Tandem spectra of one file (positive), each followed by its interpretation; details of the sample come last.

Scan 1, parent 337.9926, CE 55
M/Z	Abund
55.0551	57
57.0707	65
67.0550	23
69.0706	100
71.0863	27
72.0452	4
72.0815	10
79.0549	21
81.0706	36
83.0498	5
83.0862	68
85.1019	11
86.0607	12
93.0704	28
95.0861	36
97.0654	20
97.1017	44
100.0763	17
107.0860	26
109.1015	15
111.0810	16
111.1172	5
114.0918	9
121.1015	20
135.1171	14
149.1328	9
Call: By mass alone: 135.1171 C10H15+, 121.1015 C9H13+, 114.0918 C6H12NO+, 111.0810 C7H11O+, 109.1015 C8H13+, 107.0860 C8H11+, 100.0763 C5H10NO+, 97.1017 C7H13+, 97.0654 C6H9O+, 95.0861 C7H11+, 93.0704 C7H9+, 86.0607 C4H8NO+, 85.1019 C6H13+, 83.0862 C6H11+, 83.0498 C5H7O+, 81.0706 C6H9+, 79.0549 C6H7+, 72.0815 C4H10N+, 71.0863 C5H11+, 69.0706 C5H9+, 67.0550 C5H7+. The spectrum may be mixed. Observed at 865 s.

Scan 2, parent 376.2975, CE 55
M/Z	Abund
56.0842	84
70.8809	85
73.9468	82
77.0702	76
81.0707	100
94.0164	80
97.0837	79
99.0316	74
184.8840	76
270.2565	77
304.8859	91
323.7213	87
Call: Composition C22H43KNO+; not identified further. This ion alone may not settle the call. Some main peaks are unassigned, so the spectrum may be mixed. Observed at 866 s.

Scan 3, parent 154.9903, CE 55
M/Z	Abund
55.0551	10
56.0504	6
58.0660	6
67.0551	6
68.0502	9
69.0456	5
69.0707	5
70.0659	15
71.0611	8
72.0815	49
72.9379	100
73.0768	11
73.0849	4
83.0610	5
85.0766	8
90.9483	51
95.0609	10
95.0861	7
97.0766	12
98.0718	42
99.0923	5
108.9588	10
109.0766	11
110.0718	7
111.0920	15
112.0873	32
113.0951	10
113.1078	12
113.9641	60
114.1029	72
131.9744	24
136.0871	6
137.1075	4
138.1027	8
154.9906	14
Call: Probably not a sample metabolite as such: iron adduct ion, FeC4H7N2O+. Observed at 867 s.

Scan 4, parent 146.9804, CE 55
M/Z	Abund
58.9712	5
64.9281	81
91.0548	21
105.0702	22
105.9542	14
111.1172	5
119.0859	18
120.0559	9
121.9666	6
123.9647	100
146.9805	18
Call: Reads as inorganic or metal-containing ion. Observed at 867 s.

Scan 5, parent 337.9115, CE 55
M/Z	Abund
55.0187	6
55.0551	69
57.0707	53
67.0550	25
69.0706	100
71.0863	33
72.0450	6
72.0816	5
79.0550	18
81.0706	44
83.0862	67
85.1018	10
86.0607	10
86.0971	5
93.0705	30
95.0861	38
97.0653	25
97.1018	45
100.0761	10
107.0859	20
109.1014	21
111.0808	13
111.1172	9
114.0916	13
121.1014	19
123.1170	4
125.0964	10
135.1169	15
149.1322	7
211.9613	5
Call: By mass alone: 125.0964 C8H13O+, 121.1014 C9H13+, 114.0916 C6H12NO+, 111.1172 C8H15+, 111.0808 C7H11O+, 109.1014 C8H13+, 107.0859 C8H11+, 100.0761 C5H10NO+, 97.1018 C7H13+, 97.0653 C6H9O+, 95.0861 C7H11+, 93.0705 C7H9+, 86.0971 C5H12N+, 86.0607 C4H8NO+, 85.1018 C6H13+, 83.0862 C6H11+, 81.0706 C6H9+, 79.0550 C6H7+, 72.0450 C3H6NO+, 71.0863 C5H11+, 69.0706 C5H9+, 67.0550 C5H7+. The spectrum may be mixed. Observed at 868 s.

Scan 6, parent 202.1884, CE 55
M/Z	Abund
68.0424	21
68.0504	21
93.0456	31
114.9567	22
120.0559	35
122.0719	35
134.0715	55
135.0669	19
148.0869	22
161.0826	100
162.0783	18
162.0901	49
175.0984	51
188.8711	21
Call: Unknown. Observed at 869 s.

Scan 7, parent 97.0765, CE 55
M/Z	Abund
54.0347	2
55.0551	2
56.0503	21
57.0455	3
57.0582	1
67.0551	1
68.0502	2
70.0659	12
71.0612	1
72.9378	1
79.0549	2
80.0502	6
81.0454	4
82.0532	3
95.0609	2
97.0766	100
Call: Precursor loses NH3 to 80.0502, HCN to 70.0659. By mass alone: 95.0609 C5H7N2+, 81.0454 C4H5N2+, 80.0502 C5H6N+, 71.0612 C3H7N2+, 70.0659 C4H8N+, 68.0502 C4H6N+. Commonly read as 70.0659 (proline immonium), though other structures fit. Observed at 869 s.

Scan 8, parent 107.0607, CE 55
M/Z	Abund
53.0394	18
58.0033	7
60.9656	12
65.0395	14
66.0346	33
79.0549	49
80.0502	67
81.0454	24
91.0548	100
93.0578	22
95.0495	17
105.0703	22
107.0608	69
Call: Ion formula probably C6H7N2+. Observed at 872 s.

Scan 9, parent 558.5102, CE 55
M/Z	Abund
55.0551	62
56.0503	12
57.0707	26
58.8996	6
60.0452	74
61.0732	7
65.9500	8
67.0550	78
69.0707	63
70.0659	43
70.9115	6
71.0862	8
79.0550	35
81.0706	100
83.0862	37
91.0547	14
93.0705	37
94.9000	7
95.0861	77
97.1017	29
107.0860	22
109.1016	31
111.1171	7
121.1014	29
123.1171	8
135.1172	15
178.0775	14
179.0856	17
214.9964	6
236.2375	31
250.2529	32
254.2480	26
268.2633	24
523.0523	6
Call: Ranked ion formulas (unconfirmed): C33H68NO5+ 0.58. If C33H68NO5+: fragments: 236.2375 C16H30N+, 135.1172 C10H15+, 123.1171 C9H15+, 121.1014 C9H13+, 111.1171 C8H15+, 109.1016 C8H13+, 107.0860 C8H11+, 97.1017 C7H13+, 95.0861 C7H11+, 93.0705 C7H9+, 91.0547 C7H7+, 83.0862 C6H11+, 81.0706 C6H9+, 79.0550 C6H7+, 71.0862 C5H11+, 69.0707 C5H9+, 67.0550 C5H7+, 57.0707 C4H9+, 55.0551 C4H7+. Observed at 873 s.

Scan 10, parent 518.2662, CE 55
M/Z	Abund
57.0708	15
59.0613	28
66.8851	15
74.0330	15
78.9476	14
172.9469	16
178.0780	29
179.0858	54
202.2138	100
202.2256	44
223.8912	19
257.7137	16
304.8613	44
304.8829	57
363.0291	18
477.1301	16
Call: Ion formula probably C30H41KNO4+. This ion alone may not settle the call. Some main peaks are unassigned, so the spectrum may be mixed. Observed at 877 s.

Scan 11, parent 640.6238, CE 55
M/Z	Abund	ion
53.0031	5	C3HO+
55.0551	10	C4H7+
57.0707	49	C4H9+
67.0551	5	C5H7+
69.0707	14	C5H9+
70.0658	37	C4H8N+
71.0862	27	C5H11+
72.0816	6	C4H10N+
73.0291	6	C3H5O2+
74.8912	5
77.0007	5
81.0706	13	C6H9+
83.0861	9	C6H11+
84.0813	10	C5H10N+
85.1018	10	C6H13+
86.0971	9	C5H12N+
88.0763	18	C4H10NO+
93.0705	5	C7H9+
95.0863	11	C7H11+
102.0922	7	C5H12NO+
109.1017	7	C8H13+
132.1022	19	C6H14NO2+
142.0279	5
146.1179	27	C7H16NO2+
178.0779	12
179.0859	13
206.9062	10
283.2642	29	C18H35O2+
294.3156	7
311.2946	100
312.2982	7
312.3267	15	C20H42NO+
356.3527	37
384.3839	10
547.6682	5
Call: Ion formula probably C40H82NO4+. Observed at 878 s.

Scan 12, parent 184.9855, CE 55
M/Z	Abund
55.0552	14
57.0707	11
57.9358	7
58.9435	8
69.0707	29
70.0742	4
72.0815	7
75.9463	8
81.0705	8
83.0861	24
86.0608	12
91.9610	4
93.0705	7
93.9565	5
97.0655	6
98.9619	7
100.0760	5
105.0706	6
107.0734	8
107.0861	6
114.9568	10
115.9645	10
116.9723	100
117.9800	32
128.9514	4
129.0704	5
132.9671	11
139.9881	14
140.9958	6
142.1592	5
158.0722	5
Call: Unknown. Observed at 879 s.

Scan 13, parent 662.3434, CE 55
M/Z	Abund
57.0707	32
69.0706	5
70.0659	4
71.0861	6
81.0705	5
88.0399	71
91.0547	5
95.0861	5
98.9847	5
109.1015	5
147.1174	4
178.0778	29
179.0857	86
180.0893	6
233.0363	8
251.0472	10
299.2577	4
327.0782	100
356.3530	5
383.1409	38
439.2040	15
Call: By mass alone: 95.0861 C7H11+, 88.0399 C3H6NO2+, 81.0705 C6H9+, 71.0861 C5H11+. Observed at 879 s.

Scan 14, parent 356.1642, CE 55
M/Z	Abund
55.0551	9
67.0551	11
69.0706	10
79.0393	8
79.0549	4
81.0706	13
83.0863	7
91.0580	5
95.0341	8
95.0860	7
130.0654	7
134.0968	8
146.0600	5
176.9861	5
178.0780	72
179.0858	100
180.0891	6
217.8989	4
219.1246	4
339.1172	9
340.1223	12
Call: By mass alone: 134.0968 C9H12N+, 130.0654 C9H8N+, 95.0860 C7H11+, 83.0863 C6H11+, 81.0706 C6H9+, 79.0393 C2H7O3+, 69.0706 C5H9+. Observed at 881 s.

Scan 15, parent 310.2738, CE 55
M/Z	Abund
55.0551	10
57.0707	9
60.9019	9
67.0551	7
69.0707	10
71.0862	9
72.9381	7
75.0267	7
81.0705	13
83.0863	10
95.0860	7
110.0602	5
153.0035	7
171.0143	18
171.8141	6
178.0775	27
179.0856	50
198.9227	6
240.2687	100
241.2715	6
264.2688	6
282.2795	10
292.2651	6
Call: Ion formula probably C19H36NO2+. Observed at 882 s.

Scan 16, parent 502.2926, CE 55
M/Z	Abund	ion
57.0707	26	C4H9+
70.9775	13
73.9887	11
74.0101	15
95.0498	15	C6H7O+
175.9713	12
178.0779	31	C14H10+•
179.0856	79	C14H11+
180.0889	17
188.0361	12
208.2580	26
235.0524	100
274.0207	11
286.9161	13
291.1152	37
347.1765	13
Call: Likely formula C30H41NO4 ([M+Na]+, ion C30H41NNaO4+). This ion alone may not settle the call. Observed at 882 s.

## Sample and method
Organism or sample type: Bacteroides fragilis
MS platform: Thermo Q-Exactive HF
Run details: method: Fmoc-derivatization-LC-HRMS; strain: ATCC 25285; time: 24 h; treatment: 13C-labelled inulin tracer; material: microbial cells
Project: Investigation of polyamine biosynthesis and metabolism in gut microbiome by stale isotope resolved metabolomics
